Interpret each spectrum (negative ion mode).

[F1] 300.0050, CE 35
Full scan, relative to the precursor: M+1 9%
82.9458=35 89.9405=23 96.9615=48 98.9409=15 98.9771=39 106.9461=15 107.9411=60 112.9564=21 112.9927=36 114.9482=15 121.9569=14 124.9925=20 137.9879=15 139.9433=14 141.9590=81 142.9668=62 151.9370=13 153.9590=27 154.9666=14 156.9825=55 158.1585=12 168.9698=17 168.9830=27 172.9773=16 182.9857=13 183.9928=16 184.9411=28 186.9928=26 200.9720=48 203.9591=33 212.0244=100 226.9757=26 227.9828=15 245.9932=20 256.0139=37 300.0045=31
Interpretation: Reads as inorganic or metal-containing ion. Confidence 0.80. RT = 1.4 min

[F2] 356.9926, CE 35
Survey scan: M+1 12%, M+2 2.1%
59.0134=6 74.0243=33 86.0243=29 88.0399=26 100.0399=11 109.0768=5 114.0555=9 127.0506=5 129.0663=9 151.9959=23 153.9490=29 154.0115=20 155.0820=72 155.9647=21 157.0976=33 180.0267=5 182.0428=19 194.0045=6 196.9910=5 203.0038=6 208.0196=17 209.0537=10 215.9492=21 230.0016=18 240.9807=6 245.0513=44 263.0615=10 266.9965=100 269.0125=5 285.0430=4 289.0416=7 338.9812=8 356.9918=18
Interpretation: Not annotated. RT = 1.3 min

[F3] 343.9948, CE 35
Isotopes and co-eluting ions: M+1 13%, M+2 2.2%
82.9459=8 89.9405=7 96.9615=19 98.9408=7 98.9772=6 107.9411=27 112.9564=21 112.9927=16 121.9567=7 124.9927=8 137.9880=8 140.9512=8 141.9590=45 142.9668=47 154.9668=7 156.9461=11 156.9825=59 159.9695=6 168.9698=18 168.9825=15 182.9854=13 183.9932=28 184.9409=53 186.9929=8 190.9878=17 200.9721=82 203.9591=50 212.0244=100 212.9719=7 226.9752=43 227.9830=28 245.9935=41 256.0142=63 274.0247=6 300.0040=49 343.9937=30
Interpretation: Reads as inorganic or metal-containing ion. Confidence 0.80. RT = 1.3 min

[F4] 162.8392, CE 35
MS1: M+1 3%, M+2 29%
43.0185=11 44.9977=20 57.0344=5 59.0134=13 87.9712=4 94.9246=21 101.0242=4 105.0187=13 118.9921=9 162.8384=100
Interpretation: No confident match or formula. RT = 1.2 min

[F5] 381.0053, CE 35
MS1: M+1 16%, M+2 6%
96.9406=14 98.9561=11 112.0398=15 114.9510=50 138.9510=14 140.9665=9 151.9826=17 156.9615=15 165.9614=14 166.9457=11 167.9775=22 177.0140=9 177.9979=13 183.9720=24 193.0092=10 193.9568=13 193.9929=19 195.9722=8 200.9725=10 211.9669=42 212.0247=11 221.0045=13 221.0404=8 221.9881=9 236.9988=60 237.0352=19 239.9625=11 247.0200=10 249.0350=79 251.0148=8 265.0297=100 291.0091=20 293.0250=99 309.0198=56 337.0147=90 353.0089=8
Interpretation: Mass differences fit CO2 to 337.0147. Formula candidates: C10H9N2O14- (84% of fragment height). RT = 1.4 min

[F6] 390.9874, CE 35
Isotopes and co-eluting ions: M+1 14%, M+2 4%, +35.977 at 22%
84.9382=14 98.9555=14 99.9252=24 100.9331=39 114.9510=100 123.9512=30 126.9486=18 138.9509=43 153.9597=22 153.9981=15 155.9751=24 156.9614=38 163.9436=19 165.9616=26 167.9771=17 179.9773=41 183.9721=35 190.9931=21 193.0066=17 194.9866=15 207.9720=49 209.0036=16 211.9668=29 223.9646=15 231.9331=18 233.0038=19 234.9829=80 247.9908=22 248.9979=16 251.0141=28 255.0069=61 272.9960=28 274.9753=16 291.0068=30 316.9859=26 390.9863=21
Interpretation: Reads as inorganic or metal-containing ion. Confidence 0.80. RT = 1.4 min

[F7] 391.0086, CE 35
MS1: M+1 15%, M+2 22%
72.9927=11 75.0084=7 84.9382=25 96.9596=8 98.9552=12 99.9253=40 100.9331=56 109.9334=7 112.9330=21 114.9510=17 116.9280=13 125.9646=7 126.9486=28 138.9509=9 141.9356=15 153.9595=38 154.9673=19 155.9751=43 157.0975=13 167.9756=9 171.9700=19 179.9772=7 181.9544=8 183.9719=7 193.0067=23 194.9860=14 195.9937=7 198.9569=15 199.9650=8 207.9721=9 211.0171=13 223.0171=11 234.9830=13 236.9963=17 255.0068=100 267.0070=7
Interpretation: Reads as inorganic or metal-containing ion. Confidence 0.80. RT = 1.3 min

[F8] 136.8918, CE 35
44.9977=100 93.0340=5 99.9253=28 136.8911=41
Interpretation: Reads as inorganic or metal-containing ion. A better scan would help confirm this. Confidence 0.78. RT = 1.3 min

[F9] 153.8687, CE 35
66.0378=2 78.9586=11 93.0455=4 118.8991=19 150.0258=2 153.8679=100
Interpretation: Reads as inorganic or metal-containing ion. Confidence 0.80. RT = 1.2 min

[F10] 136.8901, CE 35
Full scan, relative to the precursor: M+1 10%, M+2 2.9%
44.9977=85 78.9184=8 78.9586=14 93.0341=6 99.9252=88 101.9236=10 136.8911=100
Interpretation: Reads as inorganic or metal-containing ion. Confidence 0.80. RT = 1.2 min

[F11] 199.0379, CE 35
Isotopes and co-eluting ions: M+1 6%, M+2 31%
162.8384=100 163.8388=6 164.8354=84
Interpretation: Reads as inorganic or metal-containing ion. Confidence 0.80. RT = 1.2 min

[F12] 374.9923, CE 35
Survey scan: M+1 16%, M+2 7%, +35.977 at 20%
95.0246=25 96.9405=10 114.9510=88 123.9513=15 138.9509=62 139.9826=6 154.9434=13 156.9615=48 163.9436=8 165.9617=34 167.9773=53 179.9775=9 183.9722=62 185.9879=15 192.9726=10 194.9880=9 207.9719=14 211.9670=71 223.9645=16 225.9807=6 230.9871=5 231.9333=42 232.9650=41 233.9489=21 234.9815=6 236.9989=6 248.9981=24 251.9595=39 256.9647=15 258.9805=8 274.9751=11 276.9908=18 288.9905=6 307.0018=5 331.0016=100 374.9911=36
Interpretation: Reads as inorganic or metal-containing ion. Confidence 0.80. RT = 1.4 min

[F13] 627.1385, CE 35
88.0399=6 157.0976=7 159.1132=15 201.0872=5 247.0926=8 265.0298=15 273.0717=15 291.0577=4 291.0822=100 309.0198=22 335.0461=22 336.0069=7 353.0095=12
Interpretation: No annotation. The spectrum may be mixed. RT = 1.3 min

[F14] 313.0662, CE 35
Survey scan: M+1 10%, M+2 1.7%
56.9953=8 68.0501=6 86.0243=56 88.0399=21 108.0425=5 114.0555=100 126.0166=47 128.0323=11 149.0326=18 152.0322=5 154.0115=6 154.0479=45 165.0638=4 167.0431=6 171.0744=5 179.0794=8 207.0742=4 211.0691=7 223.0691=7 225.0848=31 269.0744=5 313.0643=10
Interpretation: Likely EDTA, O=C(O)CN(CCN(CC(=O)O)CC(=O)O)CC(=O)O (C10H16N2O8, [M+Na-2H]-). Likely class: Carboxylic acids and derivatives. This ion alone may not settle the call. Confidence 0.82. RT = 1.2 min.
Assigned peaks: 56.9953 H2NaO2-; 68.0501 C4H6N-; 86.0243 C3H4NO2-; 88.0399 C3H6NO2-; 108.0425 C4H7NNaO-; 114.0555 C5H8NO2- (loss of C5H6NNaO6); 126.0166 C3H5NNaO3- (loss of C7H9NO5); 128.0323 C3H7NNaO3- (loss of C7H7NO5); 149.0326 C5H6N2NaO2- (loss of C5H8O6); 152.0322 C5H7NNaO3- (loss of C5H7NO5); 154.0115 C4H5NNaO4- (loss of C6H9NO4); 154.0479 C5H9NNaO3- (loss of C5H5NO5); 165.0638 C6H10N2NaO2- (loss of C4H4O6); 167.0431 C5H8N2NaO3- (loss of C5H6O5); 179.0794 C7H12N2NaO2- (loss of C3H2O6); 207.0742 C8H12N2NaO3- (loss of C2H2O5); 211.0691 C7H12N2NaO4- (loss of C3H2O4); 223.0691 C8H12N2NaO4- (loss of C2H2O4); 225.0848 C8H14N2NaO4- (loss of C2O4); 269.0744 C9H14N2NaO6- (loss of CO2); 313.0643 C10H14N2NaO8- precursor

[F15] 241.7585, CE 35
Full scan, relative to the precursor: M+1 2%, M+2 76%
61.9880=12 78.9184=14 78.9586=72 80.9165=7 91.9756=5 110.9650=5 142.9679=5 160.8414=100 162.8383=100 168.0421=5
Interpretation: Reads as inorganic or metal-containing ion. Confidence 0.80. RT = 1.2 min

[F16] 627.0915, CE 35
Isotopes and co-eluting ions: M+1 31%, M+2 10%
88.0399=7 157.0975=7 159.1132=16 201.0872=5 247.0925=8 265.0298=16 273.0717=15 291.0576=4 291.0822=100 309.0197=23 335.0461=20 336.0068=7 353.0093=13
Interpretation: Formula candidates: C19H23N4O20- (100% of fragment height). RT = 1.3 min

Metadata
Species: Homo sapiens
Acquired on: Thermo Orbitrap Fusion Lumos Tribrid
Preparation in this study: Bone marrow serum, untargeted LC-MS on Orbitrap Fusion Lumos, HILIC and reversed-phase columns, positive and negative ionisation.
Method: reversed-phase negative
Treatment: CD19 CAR T cell therapy
Time: day 28 after CAR T infusion
Clinical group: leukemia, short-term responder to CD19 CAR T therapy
Material: bone marrow serum
Title: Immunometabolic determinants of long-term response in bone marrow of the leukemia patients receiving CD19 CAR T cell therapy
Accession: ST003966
